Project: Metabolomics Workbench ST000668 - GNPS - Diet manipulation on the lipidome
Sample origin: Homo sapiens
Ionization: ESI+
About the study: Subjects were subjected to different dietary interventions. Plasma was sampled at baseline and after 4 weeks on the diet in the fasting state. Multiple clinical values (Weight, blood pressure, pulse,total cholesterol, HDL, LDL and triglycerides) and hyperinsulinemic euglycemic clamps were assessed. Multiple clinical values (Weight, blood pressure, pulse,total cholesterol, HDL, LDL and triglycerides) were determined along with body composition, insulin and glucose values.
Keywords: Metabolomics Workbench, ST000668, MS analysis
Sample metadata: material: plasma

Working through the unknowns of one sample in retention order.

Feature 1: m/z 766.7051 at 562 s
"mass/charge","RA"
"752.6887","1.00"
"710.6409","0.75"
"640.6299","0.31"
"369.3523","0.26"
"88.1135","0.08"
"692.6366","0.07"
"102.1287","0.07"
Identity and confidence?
Precursor loses C4H8 to 710.6409. Fragments with one fitting formula: 102.1287 C6H16N+. No confident formula. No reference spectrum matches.

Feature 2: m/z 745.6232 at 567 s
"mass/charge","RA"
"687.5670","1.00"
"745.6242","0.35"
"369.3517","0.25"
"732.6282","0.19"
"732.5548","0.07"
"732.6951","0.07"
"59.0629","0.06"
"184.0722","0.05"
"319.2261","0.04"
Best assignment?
Likely the lipid SM 37:1;O2 (C42H85N2O6P, [M+H]+). A better scan would help confirm this. Confidence 0.79.
Annotated peaks: 745.6242: precursor; 687.5670: C40H80O6P+ loss of C2H6N2; 369.3517: C27H45+; 319.2261: C20H31O3+; 184.0722: C5H15NO4P+

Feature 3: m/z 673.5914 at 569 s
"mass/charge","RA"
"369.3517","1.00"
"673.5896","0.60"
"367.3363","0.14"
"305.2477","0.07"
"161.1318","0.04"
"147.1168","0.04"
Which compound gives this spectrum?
Likely the lipid CE 20:4 (C47H76O2, [M+H]+). A better scan would help confirm this. Confidence 0.84.
Annotated peaks: 673.5896: precursor; 369.3517: C27H45+; 367.3363: C27H43+; 305.2477: C20H33O2+; 161.1318: C12H17+; 147.1168: C11H15+

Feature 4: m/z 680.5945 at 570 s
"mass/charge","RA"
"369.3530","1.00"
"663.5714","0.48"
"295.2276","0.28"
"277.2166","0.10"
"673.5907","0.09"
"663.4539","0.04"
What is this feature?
[M+NH4]+ of C45H74O3; a weak lead is CCCc1oc(CCCCCCCCC(=O)OC2CCC3(C)C(=CCC4C3CCC3(C)C(C(C)CCCC(C)C)CCC43)C2)c(C)c1C or something close to it. Likely class: Steroids and steroid derivatives. Confidence 0.53.
Annotated peaks: 663.5714: C45H75O3+ loss of NH3; 369.3530: C27H45+; 295.2276: C18H31O3+; 277.2166: C18H29O2+
Chance of each structure for C45H74O3 [M+NH4]+: CCCCCc1oc(CCCCCCC(=O)OC2CCC3(C)C(=CCC4C3CCC3(C)C(C(C)CCCC(C)C)CCC43)C2)c(C)c1C 0.14; CCCc1oc(CCCCCCCCC(=O)OC2CCC3(C)C(=CCC4C3CCC3(C)C(C(C)CCCC(C)C)CCC43)C2)c(C)c1C 0.10; not listed 0.76

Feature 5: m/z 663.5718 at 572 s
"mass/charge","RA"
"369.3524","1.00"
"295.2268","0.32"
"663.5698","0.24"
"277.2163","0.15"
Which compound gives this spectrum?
Likely formula C45H74O3 ([M+H]+, ion C45H75O3+). Likely class: Steroids and steroid derivatives. Confidence 1.00.
Annotated peaks: 663.5698: precursor; 369.3524: C27H45+; 295.2268: C18H31O3+; 277.2163: C18H29O2+
Chance of each structure for C45H74O3 [M+H]+: CCCCCc1oc(CCCCCCC(=O)OC2CCC3(C)C(=CCC4C3CCC3(C)C(C(C)CCCC(C)C)CCC43)C2)c(C)c1C 0.14; not listed 0.86

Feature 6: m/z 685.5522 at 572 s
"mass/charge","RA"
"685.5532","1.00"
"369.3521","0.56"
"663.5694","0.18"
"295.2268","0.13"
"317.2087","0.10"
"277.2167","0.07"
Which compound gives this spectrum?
Likely formula C45H74O3 ([M+Na]+, ion C45H74NaO3+). Likely class: Steroids and steroid derivatives. Confidence 0.82.
Annotated peaks: 685.5532: precursor; 369.3521: C27H45+; 317.2087: C18H30NaO3+; 295.2268: C18H31O3+; 277.2167: C18H29O2+

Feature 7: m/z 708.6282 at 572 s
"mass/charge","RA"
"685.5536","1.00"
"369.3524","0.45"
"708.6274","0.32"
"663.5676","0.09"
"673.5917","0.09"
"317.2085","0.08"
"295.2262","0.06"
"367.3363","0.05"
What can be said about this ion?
Likely formula C47H78O3 ([M+NH4]+, ion C47H82NO3+). Some main peaks are unassigned, so the spectrum may be mixed.

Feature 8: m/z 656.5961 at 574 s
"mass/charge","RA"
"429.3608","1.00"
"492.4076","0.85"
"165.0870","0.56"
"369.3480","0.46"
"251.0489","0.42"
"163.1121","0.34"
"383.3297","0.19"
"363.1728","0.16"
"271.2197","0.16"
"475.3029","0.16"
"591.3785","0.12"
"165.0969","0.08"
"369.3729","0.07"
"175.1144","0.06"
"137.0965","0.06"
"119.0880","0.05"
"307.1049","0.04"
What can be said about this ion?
Best ion formula, uncertain: C43H78NO3+. A better scan would help confirm this.
